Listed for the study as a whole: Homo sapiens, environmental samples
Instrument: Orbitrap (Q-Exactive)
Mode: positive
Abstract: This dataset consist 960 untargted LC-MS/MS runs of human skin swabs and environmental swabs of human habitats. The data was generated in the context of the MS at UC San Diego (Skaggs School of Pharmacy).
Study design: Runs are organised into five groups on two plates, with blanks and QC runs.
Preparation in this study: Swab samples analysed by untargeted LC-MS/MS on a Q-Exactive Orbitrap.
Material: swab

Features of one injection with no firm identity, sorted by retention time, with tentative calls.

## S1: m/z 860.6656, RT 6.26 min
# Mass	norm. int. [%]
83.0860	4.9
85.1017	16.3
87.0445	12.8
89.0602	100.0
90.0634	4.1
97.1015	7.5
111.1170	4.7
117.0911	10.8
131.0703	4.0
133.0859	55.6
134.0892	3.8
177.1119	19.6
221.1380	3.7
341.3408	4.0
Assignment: Tentatively CCCCCCCCCCCCCCCCCCOCCOCCOCCOCCOCCOCCOCCOCCOCCOCCOCCOCCOCCO or a related isomer (C44H90O14, [M+NH4]+).
Structure candidates for C44H90O14 [M+NH4]+, most likely first: 0.59 CCCCCCCCCCCCCCCCCCOCCOCCOCCOCCOCCOCCOCCOCCOCCOCCOCCOCCOCCO | 0.41 other
Peak assignments: 83.0860: C6H11+ | 85.1017: C6H13+ | 87.0445: C4H7O2+ | 89.0602: C4H9O2+ | 97.1015: C7H13+ | 111.1170: C8H15+ | 117.0911: C6H13O2+ | 133.0859: C6H13O3+ | 177.1119: C8H17O4+ | 341.3408: C22H45O2+

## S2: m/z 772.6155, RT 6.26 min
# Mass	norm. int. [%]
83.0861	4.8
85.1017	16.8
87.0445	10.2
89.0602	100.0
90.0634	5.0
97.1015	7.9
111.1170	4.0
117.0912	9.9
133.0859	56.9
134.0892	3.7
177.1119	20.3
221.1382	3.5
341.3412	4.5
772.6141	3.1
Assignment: [M+NH4]+ of C40H82O12; probably CCCCCCCCCCCCCCCCCCOCCOCCOCCOCCOCCOCCOCCOCCOCCOCCOCCO or a near isomer.
Structure candidates for C40H82O12 [M+NH4]+, most likely first: 0.70 CCCCCCCCCCCCCCCCCCOCCOCCOCCOCCOCCOCCOCCOCCOCCOCCOCCO | 0.30 other
Peak assignments: 83.0861: C6H11+ | 85.1017: C6H13+ | 87.0445: C4H7O2+ | 89.0602: C4H9O2+ | 97.1015: C7H13+ | 111.1170: C8H15+ | 117.0912: C6H13O2+ | 133.0859: C6H13O3+ | 177.1119: C8H17O4+ | 341.3412: C22H45O2+ | 772.6141: C40H86NO12+ precursor

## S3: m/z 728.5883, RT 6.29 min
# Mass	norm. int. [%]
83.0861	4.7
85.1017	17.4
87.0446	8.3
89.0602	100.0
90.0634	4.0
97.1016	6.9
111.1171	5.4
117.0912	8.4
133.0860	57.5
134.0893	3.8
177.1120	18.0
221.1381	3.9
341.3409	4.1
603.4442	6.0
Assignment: Tentatively CCCCCCCCCCCCCCCCCCOCCOCCOCCOCCOCCOCCOCCOCCOCCOCCO or a related isomer (C38H78O11, [M+NH4]+). Likely class: Organooxygen compounds.
Structure candidates for C38H78O11 [M+NH4]+, most likely first: 0.53 CCCCCCCCCCCCCCCCCCOCCOCCOCCOCCOCCOCCOCCOCCOCCOCCO | 0.47 other
Peak assignments: 83.0861: C6H11+ | 85.1017: C6H13+ | 87.0446: C4H7O2+ | 97.1016: C7H13+ | 111.1171: C8H15+ | 117.0912: C6H13O2+ | 341.3409: C22H45O2+

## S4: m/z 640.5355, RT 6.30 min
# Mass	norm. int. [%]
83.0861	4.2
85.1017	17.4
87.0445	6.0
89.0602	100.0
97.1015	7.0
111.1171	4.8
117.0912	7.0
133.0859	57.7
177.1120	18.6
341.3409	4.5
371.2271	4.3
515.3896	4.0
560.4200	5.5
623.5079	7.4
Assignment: Tentatively CCCCCCCCCCCCCCCCCCOCCOCCOCCOCCOCCOCCOCCOCCO or a related isomer (C34H70O9, [M+NH4]+).
Structure candidates for C34H70O9 [M+NH4]+, most likely first: 0.63 CCCCCCCCCCCCCCCCCCOCCOCCOCCOCCOCCOCCOCCOCCO | 0.37 other
Peak assignments: 83.0861: C6H11+ | 85.1017: C6H13+ | 87.0445: C4H7O2+ | 97.1015: C7H13+ | 111.1171: C8H15+ | 117.0912: C6H13O2+ | 341.3409: C22H45O2+ | 371.2271: C16H35O9+ | 623.5079: C34H71O9+ (NH3 lost)

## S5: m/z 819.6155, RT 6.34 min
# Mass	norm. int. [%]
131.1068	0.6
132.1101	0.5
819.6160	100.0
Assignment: Best ion formula, uncertain: C43H88NaO12+. This ion alone may not settle the call.
Peak assignments: 131.1068: C7H15O2+ | 819.6160: C43H88NaO12+ precursor

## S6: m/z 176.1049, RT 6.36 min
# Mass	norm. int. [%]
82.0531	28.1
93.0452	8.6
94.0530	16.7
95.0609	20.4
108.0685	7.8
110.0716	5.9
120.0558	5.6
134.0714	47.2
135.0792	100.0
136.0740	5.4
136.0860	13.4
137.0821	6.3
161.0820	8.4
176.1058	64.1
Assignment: Low-mass fragments fit 134.0714 C7H8N3+, 120.0558 C6H6N3+, 110.0716 C5H8N3+.

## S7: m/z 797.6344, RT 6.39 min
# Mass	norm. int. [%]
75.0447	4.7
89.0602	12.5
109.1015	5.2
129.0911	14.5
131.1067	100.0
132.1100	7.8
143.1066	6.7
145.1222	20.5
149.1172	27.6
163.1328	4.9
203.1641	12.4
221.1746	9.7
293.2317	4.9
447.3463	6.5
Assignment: Best ion formula, uncertain: C43H89O12+. This ion alone may not settle the call.
Peak assignments: 75.0447: C3H7O2+ | 109.1015: C8H13+ | 129.0911: C7H13O2+ | 131.1067: C7H15O2+ | 143.1066: C8H15O2+ | 145.1222: C8H17O2+ | 149.1172: C7H17O3+ | 163.1328: C8H19O3+ | 203.1641: C11H23O3+ | 221.1746: C11H25O4+ | 293.2317: C15H33O5+

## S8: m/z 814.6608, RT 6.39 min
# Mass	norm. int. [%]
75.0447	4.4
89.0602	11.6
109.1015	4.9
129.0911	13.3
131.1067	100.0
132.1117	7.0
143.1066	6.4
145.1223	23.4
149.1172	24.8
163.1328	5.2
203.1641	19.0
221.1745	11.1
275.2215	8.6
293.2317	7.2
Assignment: C43H92NO12+; most likely C43H88O12 as [M+NH4]+. No structure assigned. A better scan would help confirm this.
Peak assignments: 75.0447: C3H7O2+ | 109.1015: C8H13+ | 129.0911: C7H13O2+ | 131.1067: C7H15O2+ | 143.1066: C8H15O2+ | 145.1223: C8H17O2+ | 149.1172: C7H17O3+ | 163.1328: C8H19O3+ | 203.1641: C11H23O3+ | 221.1745: C11H25O4+ | 275.2215: C15H31O4+ | 293.2317: C15H33O5+
